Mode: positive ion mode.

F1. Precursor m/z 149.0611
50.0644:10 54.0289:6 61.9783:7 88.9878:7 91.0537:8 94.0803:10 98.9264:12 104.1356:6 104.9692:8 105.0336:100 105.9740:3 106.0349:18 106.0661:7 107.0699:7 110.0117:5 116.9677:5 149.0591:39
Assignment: Small ions: 91.0537 C7H7+. tR 319 s.

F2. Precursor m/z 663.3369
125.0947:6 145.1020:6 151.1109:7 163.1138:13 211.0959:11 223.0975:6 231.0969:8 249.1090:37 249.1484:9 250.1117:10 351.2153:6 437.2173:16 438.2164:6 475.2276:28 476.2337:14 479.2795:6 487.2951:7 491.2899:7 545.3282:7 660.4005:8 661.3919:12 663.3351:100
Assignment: Small ions: 145.1020 C11H13+. tR 322 s.

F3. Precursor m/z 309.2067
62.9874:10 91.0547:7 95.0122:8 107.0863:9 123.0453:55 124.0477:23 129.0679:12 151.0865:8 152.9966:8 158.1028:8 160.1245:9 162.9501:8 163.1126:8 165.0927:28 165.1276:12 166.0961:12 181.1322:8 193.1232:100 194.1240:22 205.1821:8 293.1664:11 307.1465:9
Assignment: Tentative composition C18H29O4+. tR 335 s.

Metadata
Study organism: Homo sapiens
Mass spectrometer: maXis
Preparation in this study: Swabs of laptop surface extracted and analysed by LC-MS/MS on a Bruker maXis instrument.
Study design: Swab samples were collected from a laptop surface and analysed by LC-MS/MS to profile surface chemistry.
Setting: laptop surface
Material: laptop surface swab
Project: laptop v3
